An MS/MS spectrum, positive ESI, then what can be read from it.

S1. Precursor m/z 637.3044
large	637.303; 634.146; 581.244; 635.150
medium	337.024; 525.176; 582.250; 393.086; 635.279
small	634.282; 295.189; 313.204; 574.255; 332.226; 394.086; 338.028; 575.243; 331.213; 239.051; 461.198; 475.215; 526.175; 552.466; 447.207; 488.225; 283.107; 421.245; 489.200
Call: Tentative composition C37H41N4O6+. This scan alone may not settle the call. Eluted at 9.9 min.

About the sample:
Organism or sample type: Citrus sinensis
MS platform: maXis 4G
Study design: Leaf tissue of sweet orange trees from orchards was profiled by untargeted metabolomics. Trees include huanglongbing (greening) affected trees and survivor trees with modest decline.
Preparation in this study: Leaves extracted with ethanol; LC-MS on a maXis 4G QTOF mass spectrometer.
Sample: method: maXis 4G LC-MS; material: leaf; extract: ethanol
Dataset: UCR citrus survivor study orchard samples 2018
